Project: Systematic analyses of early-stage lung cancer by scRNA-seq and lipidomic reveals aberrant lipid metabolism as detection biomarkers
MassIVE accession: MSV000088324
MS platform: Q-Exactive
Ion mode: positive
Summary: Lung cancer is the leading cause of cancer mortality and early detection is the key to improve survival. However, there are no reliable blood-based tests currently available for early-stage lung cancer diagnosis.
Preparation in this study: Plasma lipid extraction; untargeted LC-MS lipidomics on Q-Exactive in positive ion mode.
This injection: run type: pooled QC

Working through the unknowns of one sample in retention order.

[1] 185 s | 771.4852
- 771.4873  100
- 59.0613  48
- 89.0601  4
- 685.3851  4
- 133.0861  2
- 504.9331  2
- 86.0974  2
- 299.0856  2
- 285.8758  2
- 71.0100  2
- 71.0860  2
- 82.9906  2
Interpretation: Ion formula C39H72NaO13+; adduct and structure open. This ion alone may not settle the call.

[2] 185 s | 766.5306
- 89.0604  100 C4H9O2+
- 766.5324  53 C39H76NO13+ precursor
- 133.0863  49 C6H13O3+
- 71.0863  36 C5H11+
- 87.0448  27 C4H7O2+
- 85.1019  22 C6H13+
- 247.2057  20 C17H27O+
- 291.2322  20 C19H31O2+
- 749.5055  19 C39H73O13+ loss of NH3
- 121.0653  16 C8H9O+
- 177.1124  12 C8H17O4+
- 57.0708  12 C4H9+
- 147.0806  9 C10H11O+
- 131.0707  8 C6H11O3+
- 221.1388  7 C10H21O5+
- 175.0970  7 C8H15O4+
- 165.0913  6 C10H13O2+
- 750.5113  6
- 335.2585  5 C21H35O3+
- 91.0549  5 C7H7+
- 91.9291  5
- 149.0965  5 C10H13O+
Interpretation: [M+NH4]+ of C39H72O13; a weak lead is CCCCCCCCCc1ccc(OCCOCCOCCOCCOCCOCCOCCOCCOCCOCCOCCOCCO)cc1 or something close to it.
Chance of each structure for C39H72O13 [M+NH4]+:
CCCCCCCCCc1ccc(OCCOCCOCCOCCOCCOCCOCCOCCOCCOCCOCCOCCO)cc1 (33%)
CCCCCCC(C)(C)c1ccc(OCCOCCOCCOCCOCCOCCOCCOCCOCCOCCOCCOCCO)cc1 (4%)
other (63%)

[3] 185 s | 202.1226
- 202.1228  100 C13H16NO+ precursor
- 174.0915  40 C11H12NO+ loss of C2H4
- 175.0950  3
- 173.0837  1
- 145.0884  1
Interpretation: Tentatively 6-ethoxy-2,4-dimethylquinoline, CCOc1ccc2nc(C)cc(C)c2c1 (C13H15NO, [M+H]+). Likely class: Quinolines and derivatives.
Chance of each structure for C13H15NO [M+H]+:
6-ethoxy-2,4-dimethylquinoline, CCOc1ccc2nc(C)cc(C)c2c1 (67%)
other (33%)

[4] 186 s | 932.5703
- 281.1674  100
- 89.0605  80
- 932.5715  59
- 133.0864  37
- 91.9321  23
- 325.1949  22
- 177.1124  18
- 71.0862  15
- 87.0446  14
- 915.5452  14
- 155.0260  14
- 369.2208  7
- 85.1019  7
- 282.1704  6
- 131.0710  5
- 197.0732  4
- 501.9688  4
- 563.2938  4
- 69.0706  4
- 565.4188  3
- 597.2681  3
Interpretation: Mass differences fit NH3 to 915.5452. By mass alone: 89.0605 C4H9O2+, 87.0446 C4H7O2+, 85.1019 C6H13+, 71.0862 C5H11+. Commonly read as 89.0605 (polyethylene glycol unit), though other structures fit.

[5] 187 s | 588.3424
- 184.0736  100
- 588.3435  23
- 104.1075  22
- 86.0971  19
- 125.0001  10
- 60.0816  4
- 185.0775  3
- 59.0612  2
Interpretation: By mass alone: 104.1075 C5H14NO+, 86.0971 C5H12N+. Commonly read as 104.1075 (choline), though other structures fit.

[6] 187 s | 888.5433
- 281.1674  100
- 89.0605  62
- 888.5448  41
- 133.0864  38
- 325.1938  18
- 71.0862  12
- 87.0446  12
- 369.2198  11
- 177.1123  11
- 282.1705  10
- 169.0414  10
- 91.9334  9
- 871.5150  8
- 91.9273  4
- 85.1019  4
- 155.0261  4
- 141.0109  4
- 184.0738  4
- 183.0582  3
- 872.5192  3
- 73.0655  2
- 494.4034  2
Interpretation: By mass alone: 89.0605 C4H9O2+, 87.0446 C4H7O2+, 71.0862 C5H11+. Commonly read as 89.0605 (polyethylene glycol unit), though other structures fit.

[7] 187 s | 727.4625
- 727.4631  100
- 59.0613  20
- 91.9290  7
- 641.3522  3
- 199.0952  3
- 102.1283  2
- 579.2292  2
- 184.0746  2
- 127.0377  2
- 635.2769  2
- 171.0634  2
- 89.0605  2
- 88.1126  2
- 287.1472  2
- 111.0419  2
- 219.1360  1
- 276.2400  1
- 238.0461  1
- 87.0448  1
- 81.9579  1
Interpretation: Ion formula C37H68NaO12+; adduct and structure open. This ion alone may not settle the call.

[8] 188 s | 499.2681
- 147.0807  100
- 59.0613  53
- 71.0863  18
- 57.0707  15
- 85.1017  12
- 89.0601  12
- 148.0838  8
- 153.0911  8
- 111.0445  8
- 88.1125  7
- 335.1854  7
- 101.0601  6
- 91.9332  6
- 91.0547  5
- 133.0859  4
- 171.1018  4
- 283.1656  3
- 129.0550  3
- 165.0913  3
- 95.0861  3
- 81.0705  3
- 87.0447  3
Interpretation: By mass alone: 91.0547 C7H7+, 89.0601 C4H9O2+, 88.1125 C5H14N+, 85.1017 C6H13+, 71.0863 C5H11+, 59.0613 C2H7N2+, 57.0707 C4H9+.

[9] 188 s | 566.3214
- 104.1076  100 C5H14NO+
- 566.3237  57 C28H50NNaO7P+ precursor
- 507.2491  54 C25H41NaO7P+ loss of C3H9N
- 146.9821  32 C2H5NaO4P+
- 86.0971  27 C5H12N+
- 102.1283  9 C6H16N+
- 508.2514  9
- 59.0613  8
- 119.0860  7 C9H11+
- 184.0740  6
- 91.0548  5 C7H7+
- 67.0551  4 C5H7+
- 93.0707  4
- 383.2548  4
- 79.0551  4
- 81.0706  3
- 105.1110  3
- 95.0862  3
- 361.2749  3
- 105.0705  3
- 60.0816  3
- 62.9255  3
Interpretation: A weak lead: LPC 20:4, C28H50NO7P, [M+Na]+.

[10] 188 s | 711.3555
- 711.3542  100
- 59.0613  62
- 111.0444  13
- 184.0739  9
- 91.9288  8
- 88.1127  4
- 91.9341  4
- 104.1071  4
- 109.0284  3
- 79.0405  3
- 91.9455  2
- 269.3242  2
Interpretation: By mass alone: 104.1071 C5H14NO+, 88.1127 C5H14N+, 59.0613 C2H7N2+.

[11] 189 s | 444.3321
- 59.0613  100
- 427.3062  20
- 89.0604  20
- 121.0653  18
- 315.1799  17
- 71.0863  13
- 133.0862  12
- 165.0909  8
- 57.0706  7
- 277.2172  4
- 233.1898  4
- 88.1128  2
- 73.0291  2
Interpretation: Ion formula C24H46NO6+; adduct and structure open. Much of the strong signal is not assigned to this ion.

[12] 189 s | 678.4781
- 89.0604  100 C4H9O2+
- 678.4801  59 C35H68NO11+ precursor
- 133.0862  51 C6H13O3+
- 661.4534  41 C35H65O11+ loss of NH3
- 71.0863  39 C5H11+
- 291.2324  26 C19H31O2+
- 247.2059  24 C17H27O+
- 85.1019  21 C6H13+
- 121.0652  20 C8H9O+
- 87.0447  19 C4H7O2+
- 57.0707  16 C4H9+
- 177.1124  15 C8H17O4+
- 147.0806  11 C10H11O+
- 662.4582  11
- 165.0913  9 C10H13O2+
- 335.2579  7 C21H35O3+
- 131.0708  6 C6H11O3+
- 535.3144  5 C26H47O11+ loss of C9H21N
- 149.0963  5 C10H13O+
- 221.1392  5 C10H21O5+
- 91.0547  5 C7H7+
- 175.0969  4 C8H15O4+
Interpretation: [M+NH4]+ of C35H64O11; a weak lead is CC(C)CCCCCCc1ccc(OCCOCCOCCOCCOCCOCCOCCOCCOCCOCCO)cc1 or something close to it.
Chance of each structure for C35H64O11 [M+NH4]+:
CCCCCCCCCc1ccc(OCCOCCOCCOCCOCCOCCOCCOCCOCCOCCO)cc1 (29%)
CCCCCCC(C)(C)c1ccc(OCCOCCOCCOCCOCCOCCOCCOCCOCCOCCO)cc1 (14%)
CC(C)C(C)CC(C)(C)c1ccc(OCCOCCOCCOCCOCCOCCOCCOCCOCCOCCO)cc1 (6%)
CC(C)CCCCCCc1ccc(OCCOCCOCCOCCOCCOCCOCCOCCOCCOCCO)cc1 (3%)
other (48%)

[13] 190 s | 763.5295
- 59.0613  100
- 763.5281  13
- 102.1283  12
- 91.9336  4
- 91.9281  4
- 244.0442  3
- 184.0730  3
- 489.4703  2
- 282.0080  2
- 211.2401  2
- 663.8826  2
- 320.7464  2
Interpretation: Best ion formula, uncertain: C42H77NaO8P+. This ion alone may not settle the call. Much of the strong signal is not assigned to this ion.

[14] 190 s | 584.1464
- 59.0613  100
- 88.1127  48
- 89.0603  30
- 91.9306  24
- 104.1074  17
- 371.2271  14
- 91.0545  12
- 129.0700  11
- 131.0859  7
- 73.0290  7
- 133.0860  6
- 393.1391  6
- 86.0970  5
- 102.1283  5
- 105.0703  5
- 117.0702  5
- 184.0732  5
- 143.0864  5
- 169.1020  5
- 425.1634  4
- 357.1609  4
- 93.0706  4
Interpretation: By mass alone: 131.0859 C10H11+, 104.1074 C5H14NO+, 102.1283 C6H16N+, 91.0545 C7H7+, 89.0603 C4H9O2+, 88.1127 C5H14N+, 86.0970 C5H12N+, 73.0290 C3H5O2+, 59.0613 C2H7N2+. Commonly read as 104.1074 (choline), 89.0603 (polyethylene glycol unit), though other structures fit. Formula candidates: C22H26N5O14+ (85% of fragment height).

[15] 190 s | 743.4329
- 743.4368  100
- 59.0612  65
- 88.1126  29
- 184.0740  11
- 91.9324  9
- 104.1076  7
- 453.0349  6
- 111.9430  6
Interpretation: Ion formula C37H68KO12+; adduct and structure open. This ion alone may not settle the call.
